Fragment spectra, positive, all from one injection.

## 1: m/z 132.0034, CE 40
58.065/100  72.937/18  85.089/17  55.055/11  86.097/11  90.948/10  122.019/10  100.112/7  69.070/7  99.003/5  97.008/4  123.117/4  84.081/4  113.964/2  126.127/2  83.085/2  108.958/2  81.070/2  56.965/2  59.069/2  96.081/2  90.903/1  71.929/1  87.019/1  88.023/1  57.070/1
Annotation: No annotation. The spectrum may be mixed. It comes off at 6.1 min.

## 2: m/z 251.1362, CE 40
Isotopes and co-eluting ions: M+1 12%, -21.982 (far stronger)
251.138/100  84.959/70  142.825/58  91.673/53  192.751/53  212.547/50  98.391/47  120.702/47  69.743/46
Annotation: Ion formula C11H20N2NaO3+; adduct and structure open. Another ion of the same compound would help confirm this. Much of the strong signal is not assigned to this ion. It comes off at 6.1 min.

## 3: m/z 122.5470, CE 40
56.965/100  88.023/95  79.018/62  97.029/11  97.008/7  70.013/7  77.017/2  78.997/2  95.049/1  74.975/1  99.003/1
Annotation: Unknown. The spectrum may be mixed. It comes off at 6.2 min.

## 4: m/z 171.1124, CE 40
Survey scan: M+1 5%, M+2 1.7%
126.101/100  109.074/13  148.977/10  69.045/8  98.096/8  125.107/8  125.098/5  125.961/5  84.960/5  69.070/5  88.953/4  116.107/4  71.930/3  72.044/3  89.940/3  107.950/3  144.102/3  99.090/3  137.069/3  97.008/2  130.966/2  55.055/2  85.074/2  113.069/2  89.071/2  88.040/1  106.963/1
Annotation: Best ion formula, uncertain: C8H15N2O2+. A better scan would help confirm this. Much of the strong signal is not assigned to this ion. It comes off at 6.2 min.

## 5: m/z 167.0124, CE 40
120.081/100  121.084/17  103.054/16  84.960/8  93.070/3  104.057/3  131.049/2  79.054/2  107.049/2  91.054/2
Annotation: Probably not a sample metabolite as such: calcium adduct ion, CaC5H7N2O2+. A better scan would help confirm this. (p = 0.84) The spectrum may be mixed. It comes off at 6.2 min.

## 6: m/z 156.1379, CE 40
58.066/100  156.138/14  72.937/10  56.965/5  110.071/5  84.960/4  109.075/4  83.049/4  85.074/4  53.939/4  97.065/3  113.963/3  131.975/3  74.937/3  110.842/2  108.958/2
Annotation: [M+H]+ of C9H17NO, probably Triacetonamine, CC1(C)CC(=O)CC(C)(C)N1. (p = 0.72). It comes off at 6.2 min.
Possible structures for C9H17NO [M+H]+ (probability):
- Triacetonamine, CC1(C)CC(=O)CC(C)(C)N1: 72%
- not listed: 28%
Peak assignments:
- m/z 58.066 C3H8N+ (loss of C6H10O)
- m/z 156.138 precursor

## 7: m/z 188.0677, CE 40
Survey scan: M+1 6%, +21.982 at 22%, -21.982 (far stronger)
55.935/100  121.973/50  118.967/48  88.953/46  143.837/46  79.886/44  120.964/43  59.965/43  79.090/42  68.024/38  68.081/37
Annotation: Ion formula C9H11NNaO2+; adduct and structure open. Another ion of the same compound would help confirm this. Much of the strong signal is not assigned to this ion. It comes off at 6.3 min.

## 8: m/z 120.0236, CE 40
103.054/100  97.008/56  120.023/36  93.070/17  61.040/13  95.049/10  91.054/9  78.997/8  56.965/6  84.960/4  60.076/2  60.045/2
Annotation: Unassigned. The spectrum may be mixed. It comes off at 6.3 min.

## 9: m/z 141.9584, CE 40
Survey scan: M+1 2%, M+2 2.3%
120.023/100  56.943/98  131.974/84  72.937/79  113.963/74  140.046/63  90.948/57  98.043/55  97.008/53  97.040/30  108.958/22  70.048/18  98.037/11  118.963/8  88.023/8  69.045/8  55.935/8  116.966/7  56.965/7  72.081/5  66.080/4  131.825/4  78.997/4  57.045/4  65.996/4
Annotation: Likely inorganic or metal-containing ion. (p = 0.80). It comes off at 6.4 min.

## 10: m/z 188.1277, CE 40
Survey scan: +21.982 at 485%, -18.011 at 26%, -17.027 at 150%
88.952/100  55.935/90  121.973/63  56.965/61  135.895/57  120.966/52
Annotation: Best ion formula, uncertain: C9H18NO3+. Much of the strong signal is not assigned to this ion. It comes off at 6.5 min.

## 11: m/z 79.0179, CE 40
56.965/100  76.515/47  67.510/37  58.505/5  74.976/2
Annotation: Ion formula C5H3O+; adduct and structure open. Possibly formed in the source. Much of the strong signal is not assigned to this ion. It comes off at 6.5 min.

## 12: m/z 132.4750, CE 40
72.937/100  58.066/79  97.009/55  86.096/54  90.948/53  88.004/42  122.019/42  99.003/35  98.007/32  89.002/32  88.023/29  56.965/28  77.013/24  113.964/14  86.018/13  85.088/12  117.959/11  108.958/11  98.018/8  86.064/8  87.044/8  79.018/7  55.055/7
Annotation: Unassigned. The spectrum may be mixed. It comes off at 6.5 min.

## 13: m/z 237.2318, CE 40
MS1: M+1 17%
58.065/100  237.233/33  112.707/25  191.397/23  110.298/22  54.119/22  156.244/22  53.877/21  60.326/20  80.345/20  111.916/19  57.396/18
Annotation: Best ion formula, uncertain: C15H29N2+. A better scan would help confirm this. Much of the strong signal is not assigned to this ion. It comes off at 6.5 min.

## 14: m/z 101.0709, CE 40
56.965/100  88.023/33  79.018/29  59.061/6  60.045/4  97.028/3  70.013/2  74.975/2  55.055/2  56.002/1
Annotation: Best ion formula, uncertain: C4H9N2O+. This spectrum alone may not be enough to confirm it. Much of the strong signal is not assigned to this ion. The spectrum may be mixed. It comes off at 6.6 min.

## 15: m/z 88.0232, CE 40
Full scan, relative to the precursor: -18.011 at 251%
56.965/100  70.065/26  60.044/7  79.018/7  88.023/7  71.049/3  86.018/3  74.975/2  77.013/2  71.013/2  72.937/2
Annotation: Unknown. It comes off at 6.7 min.

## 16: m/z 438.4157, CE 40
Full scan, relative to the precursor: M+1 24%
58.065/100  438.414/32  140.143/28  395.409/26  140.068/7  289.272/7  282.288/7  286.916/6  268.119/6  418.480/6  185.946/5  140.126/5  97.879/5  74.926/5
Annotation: No annotation. It comes off at 6.7 min.

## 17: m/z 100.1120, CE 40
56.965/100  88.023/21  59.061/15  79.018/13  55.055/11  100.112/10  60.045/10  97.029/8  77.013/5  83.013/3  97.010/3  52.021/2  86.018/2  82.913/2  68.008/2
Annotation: Ion formula C6H14N+; adduct and structure open. Possibly formed in the source. Much of the strong signal is not assigned to this ion. The spectrum may be mixed. It comes off at 6.7 min.

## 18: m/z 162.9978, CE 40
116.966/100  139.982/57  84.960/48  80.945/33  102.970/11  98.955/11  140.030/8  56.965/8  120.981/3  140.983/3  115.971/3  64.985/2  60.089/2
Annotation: Likely inorganic or metal-containing ion. A better scan would help confirm this. (p = 0.78). It comes off at 6.8 min.

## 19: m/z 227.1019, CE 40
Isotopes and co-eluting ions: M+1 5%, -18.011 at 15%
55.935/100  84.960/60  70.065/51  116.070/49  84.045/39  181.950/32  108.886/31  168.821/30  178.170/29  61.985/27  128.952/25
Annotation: Ion formula C10H15N2O4+; adduct and structure open. A better scan would help confirm this. Much of the strong signal is not assigned to this ion. It comes off at 6.8 min.

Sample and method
Sample origin: Canis lupus familiaris
Acquired on: Thermo Q Exactive Orbitrap
Sample: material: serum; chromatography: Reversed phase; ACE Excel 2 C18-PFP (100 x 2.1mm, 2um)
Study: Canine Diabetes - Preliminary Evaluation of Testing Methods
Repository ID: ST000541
